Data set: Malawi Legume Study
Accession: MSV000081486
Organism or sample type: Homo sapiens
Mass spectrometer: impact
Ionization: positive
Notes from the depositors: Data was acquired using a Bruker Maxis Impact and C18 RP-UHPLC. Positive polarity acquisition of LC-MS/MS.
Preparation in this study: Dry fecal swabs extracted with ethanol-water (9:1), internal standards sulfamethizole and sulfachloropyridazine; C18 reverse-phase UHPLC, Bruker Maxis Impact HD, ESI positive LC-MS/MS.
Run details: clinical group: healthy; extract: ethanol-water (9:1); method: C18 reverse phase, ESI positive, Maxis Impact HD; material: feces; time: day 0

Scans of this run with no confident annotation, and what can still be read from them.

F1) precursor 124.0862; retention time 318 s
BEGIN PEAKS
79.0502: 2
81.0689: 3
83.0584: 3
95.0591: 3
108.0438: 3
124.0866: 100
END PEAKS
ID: Best ion formula, uncertain: C6H10N3+.

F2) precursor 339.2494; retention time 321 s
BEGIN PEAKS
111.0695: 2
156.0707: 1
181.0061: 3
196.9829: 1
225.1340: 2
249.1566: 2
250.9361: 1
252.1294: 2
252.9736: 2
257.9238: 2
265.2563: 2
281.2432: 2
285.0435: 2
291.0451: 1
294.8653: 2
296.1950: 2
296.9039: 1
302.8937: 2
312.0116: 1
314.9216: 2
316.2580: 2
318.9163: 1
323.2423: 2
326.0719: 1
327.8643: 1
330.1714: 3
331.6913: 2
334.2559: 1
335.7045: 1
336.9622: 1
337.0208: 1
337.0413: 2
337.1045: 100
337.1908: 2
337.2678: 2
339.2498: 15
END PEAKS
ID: Best ion formula, uncertain: C18H36NaO4+. A better scan would help confirm this. Some main peaks are unassigned, so the spectrum may be mixed.

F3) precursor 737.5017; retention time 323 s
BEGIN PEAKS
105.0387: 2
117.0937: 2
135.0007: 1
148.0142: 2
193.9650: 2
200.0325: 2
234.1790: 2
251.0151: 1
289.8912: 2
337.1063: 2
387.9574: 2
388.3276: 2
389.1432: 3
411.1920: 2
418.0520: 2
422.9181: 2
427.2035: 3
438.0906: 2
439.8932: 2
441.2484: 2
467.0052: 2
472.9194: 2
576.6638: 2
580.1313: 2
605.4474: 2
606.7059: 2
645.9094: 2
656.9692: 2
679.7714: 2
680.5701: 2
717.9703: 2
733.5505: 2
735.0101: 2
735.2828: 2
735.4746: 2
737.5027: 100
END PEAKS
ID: Composition C36H74NaO13+; not identified further. Another ion of the same compound would help confirm this.

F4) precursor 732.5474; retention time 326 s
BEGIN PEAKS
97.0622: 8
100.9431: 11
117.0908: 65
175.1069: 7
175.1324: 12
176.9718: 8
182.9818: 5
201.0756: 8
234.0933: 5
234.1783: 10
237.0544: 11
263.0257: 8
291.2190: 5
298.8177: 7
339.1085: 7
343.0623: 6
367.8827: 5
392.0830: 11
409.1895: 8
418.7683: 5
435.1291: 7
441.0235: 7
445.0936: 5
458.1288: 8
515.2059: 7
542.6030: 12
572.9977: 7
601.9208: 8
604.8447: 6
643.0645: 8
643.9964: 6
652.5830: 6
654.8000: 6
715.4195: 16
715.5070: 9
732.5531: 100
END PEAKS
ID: Best ion formula, uncertain: C36H78NO13+. A better scan would help confirm this.

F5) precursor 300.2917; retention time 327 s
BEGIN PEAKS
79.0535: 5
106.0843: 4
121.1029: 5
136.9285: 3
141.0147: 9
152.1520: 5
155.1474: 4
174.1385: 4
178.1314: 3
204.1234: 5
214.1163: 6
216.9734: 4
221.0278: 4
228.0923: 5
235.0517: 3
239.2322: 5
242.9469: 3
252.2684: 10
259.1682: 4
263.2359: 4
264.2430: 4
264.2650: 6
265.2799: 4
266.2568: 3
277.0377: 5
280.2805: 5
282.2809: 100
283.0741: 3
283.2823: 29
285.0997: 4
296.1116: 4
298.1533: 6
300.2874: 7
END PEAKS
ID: Ion C18H38NO2+, likely [M+H]+ of C18H37NO2; structure open.
Annotated peaks: m/z 79.0535 C6H7+ | m/z 252.2684 C17H34N+ (CH4O2 lost) | m/z 282.2809 C18H36NO+ (H2O lost) | m/z 300.2874 precursor

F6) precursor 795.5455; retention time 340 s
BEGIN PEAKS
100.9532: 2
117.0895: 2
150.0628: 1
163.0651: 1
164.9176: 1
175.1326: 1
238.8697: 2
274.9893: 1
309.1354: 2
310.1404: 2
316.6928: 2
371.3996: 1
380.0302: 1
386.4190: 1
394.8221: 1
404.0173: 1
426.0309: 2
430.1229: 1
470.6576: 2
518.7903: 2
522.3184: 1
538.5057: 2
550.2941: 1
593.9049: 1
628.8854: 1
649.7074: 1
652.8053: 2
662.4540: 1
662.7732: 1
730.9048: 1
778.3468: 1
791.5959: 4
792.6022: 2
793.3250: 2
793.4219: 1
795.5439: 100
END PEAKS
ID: Best ion formula, uncertain: C39H80NaO14+. Another ion of the same compound would help confirm this.

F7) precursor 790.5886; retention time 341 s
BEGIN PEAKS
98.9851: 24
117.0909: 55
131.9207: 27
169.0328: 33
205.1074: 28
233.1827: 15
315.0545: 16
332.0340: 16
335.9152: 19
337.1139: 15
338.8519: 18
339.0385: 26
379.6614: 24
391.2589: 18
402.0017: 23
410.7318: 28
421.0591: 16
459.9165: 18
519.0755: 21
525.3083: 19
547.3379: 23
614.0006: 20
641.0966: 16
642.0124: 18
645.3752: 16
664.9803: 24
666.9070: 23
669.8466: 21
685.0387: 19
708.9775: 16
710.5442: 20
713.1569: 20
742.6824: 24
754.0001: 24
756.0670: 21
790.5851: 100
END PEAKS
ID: Best ion formula, uncertain: C39H84NO14+. Another ion of the same compound would help confirm this. Some main peaks are unassigned, so the spectrum may be mixed.

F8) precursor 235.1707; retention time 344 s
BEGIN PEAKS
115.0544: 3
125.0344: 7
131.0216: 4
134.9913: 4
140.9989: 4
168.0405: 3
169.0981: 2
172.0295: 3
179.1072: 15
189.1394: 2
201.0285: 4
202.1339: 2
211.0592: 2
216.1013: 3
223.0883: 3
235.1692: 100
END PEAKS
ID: Best ion formula, uncertain: C15H23O2+. A better scan would help confirm this.

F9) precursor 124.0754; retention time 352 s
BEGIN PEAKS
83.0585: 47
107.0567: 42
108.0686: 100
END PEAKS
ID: Best ion formula, uncertain: C7H10NO+.

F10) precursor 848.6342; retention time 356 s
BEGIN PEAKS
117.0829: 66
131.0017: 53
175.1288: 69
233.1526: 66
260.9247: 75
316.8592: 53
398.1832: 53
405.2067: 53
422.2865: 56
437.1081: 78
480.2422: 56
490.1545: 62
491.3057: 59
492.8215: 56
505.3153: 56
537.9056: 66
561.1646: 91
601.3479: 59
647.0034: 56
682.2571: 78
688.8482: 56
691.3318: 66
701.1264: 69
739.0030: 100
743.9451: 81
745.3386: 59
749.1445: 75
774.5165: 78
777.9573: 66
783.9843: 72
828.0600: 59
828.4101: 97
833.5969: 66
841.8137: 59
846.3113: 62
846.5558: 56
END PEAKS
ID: Best ion formula, uncertain: C42H90NO15+. Another ion of the same compound would help confirm this. Some main peaks are unassigned, so the spectrum may be mixed.

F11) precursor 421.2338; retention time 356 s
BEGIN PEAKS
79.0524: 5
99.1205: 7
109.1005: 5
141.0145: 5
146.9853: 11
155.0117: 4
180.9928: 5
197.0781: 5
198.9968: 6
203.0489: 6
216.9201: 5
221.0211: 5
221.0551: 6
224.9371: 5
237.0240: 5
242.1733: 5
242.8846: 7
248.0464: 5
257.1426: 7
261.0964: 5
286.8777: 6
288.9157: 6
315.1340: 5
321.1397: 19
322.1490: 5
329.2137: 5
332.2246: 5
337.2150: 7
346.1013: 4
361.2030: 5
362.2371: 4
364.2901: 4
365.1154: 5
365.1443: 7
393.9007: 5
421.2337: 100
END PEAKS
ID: Best ion formula, uncertain: C18H39NaO7P+.

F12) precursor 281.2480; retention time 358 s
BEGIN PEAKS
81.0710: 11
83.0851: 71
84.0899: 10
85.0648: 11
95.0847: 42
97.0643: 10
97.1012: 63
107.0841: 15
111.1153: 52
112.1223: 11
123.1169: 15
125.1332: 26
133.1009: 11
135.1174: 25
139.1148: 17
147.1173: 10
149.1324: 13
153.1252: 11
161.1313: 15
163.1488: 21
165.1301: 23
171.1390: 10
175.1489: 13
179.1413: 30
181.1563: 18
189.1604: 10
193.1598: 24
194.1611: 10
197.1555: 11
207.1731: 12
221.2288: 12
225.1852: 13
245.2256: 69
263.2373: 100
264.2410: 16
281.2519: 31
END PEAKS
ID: Ion C18H33O2+, likely [M+H]+ of C18H32O2; structure open. Class: Fatty Acyls.
Annotated peaks: m/z 81.0710 C6H9+ | m/z 83.0851 C6H11+ | m/z 85.0648 C5H9O+ | m/z 95.0847 C7H11+ | m/z 97.0643 C6H9O+ | m/z 97.1012 C7H13+ | m/z 123.1169 C9H15+ | m/z 125.1332 C9H17+ | m/z 133.1009 C10H13+ | m/z 135.1174 C10H15+ | m/z 147.1173 C11H15+ | m/z 149.1324 C11H17+ | m/z 163.1488 C12H19+ | m/z 171.1390 C10H19O2+ | m/z 193.1598 C13H21O+ (C5H12O lost) | m/z 207.1731 C14H23O+ (C4H10O lost) | m/z 225.1852 C14H25O2+ (C4H8 lost) | m/z 245.2256 C18H29+ (2 H2O lost) | m/z 263.2373 C18H31O+ (H2O lost)

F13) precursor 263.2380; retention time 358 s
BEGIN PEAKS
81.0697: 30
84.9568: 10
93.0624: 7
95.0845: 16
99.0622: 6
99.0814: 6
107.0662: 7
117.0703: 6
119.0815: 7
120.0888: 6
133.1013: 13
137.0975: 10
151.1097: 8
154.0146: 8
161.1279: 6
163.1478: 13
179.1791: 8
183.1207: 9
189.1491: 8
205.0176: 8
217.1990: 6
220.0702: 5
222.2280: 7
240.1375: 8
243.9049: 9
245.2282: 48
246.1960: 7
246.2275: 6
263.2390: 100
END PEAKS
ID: Composition C18H31O+; not identified further.

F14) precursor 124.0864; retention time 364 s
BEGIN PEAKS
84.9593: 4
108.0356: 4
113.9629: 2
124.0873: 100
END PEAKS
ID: Best ion formula, uncertain: C6H10N3+.

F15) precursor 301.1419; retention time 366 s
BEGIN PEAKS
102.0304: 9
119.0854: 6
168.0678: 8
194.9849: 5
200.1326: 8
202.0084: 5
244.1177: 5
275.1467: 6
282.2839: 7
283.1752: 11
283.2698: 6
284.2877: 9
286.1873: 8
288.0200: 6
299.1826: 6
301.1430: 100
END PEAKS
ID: Best ion formula, uncertain: C16H22NaO4+. A better scan would help confirm this.

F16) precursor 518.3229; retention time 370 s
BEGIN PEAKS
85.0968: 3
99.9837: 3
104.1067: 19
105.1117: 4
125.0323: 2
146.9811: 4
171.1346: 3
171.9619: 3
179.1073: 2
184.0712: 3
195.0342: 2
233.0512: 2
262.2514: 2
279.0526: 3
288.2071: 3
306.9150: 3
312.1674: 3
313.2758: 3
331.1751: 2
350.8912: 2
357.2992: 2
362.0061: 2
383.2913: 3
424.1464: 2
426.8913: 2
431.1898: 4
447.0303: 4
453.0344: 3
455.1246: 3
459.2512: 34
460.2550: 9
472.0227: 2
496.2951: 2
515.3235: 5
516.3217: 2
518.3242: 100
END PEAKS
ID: Likely the lipid LPC 16:0 (C24H50NO7P, [M+Na]+).
Annotated peaks: m/z 104.1067 C5H14NO+ | m/z 146.9811 C2H5NaO4P+ | m/z 179.1073 C11H15O2+ | m/z 313.2758 C19H37O3+ | m/z 357.2992 C21H41O4+ | m/z 383.2913 C19H44O5P+ | m/z 459.2512 C21H41NaO7P+ (C3H9N lost) | m/z 518.3242 precursor
